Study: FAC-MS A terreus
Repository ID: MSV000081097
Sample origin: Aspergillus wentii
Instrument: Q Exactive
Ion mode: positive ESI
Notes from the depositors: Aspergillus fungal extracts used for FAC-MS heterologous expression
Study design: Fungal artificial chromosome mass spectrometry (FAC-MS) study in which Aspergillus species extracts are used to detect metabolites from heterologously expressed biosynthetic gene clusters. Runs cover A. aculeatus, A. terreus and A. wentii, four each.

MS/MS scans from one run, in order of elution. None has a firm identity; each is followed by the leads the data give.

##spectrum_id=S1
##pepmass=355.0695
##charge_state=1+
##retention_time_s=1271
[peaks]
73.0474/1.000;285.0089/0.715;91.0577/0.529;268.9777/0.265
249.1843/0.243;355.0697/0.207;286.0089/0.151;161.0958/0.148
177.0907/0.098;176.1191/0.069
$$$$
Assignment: Likely siloxane background ion. Confidence 0.95.

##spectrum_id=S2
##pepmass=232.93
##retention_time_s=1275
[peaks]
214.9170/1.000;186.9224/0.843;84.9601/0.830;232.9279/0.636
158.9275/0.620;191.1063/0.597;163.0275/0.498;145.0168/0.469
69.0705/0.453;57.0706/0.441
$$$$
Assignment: No formula scored well. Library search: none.

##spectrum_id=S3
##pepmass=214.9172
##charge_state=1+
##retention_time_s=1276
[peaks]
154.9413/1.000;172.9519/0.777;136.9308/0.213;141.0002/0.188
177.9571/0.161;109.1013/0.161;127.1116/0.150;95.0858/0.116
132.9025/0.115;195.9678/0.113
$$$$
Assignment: No formula scored well. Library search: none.

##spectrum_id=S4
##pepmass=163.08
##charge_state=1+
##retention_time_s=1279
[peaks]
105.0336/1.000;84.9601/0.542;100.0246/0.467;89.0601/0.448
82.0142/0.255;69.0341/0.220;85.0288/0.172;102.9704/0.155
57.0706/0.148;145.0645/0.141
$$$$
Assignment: By mass alone: 89.0601 C4H9O2+. Commonly read as 89.0601 (polyethylene glycol unit), though other structures fit. No formula scored well. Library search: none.

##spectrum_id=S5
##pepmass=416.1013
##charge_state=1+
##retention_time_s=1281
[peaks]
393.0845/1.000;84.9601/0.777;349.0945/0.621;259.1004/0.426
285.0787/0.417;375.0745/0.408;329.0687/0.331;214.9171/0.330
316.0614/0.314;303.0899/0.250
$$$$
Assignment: No formula scored well. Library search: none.

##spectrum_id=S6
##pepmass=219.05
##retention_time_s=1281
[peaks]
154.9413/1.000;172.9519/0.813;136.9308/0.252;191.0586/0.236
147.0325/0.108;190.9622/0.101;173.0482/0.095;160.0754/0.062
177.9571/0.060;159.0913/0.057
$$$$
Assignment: No formula scored well. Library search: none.

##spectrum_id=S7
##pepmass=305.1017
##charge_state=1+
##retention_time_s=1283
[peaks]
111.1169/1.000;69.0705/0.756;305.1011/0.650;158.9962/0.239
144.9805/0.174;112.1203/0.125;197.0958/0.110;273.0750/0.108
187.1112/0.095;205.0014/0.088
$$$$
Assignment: By mass alone: 111.1169 C8H15+. No formula scored well. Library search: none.

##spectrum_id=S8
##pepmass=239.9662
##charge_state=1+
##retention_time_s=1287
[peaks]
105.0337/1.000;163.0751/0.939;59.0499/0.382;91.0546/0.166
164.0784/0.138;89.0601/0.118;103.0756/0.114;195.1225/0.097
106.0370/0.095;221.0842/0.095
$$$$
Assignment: No formula scored well. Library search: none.

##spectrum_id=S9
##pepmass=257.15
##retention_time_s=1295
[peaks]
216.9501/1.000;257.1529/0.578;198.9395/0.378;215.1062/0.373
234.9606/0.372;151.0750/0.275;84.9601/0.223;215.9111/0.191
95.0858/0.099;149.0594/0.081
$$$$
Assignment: By mass alone: 95.0858 C7H11+. No formula scored well. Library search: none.

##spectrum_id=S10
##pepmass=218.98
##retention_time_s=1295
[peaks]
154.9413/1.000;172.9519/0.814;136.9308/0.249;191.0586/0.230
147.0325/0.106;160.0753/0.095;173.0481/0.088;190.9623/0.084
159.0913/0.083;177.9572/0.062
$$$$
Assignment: No formula scored well. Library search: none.

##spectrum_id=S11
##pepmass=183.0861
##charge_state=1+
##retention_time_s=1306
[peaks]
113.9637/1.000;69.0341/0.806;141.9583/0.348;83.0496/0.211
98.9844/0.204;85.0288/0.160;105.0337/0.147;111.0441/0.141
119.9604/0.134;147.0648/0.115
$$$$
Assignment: No formula scored well. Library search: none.

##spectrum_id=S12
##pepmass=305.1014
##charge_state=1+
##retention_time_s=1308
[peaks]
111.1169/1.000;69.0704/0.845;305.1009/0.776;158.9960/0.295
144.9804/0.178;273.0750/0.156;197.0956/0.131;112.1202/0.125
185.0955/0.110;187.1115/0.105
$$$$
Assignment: By mass alone: 111.1169 C8H15+. No formula scored well. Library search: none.

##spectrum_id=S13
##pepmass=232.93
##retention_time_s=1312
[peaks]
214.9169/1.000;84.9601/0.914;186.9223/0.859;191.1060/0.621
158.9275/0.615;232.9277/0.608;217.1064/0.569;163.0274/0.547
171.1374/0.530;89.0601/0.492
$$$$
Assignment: No formula scored well. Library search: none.

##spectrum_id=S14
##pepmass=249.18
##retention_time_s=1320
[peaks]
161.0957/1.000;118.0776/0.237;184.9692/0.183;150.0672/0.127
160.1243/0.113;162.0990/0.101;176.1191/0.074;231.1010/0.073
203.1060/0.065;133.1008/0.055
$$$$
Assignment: No formula scored well. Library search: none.

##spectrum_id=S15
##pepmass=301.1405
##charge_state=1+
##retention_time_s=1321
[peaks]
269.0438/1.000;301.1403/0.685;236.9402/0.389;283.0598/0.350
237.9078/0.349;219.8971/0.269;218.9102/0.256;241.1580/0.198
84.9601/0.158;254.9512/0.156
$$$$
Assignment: No formula scored well. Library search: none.
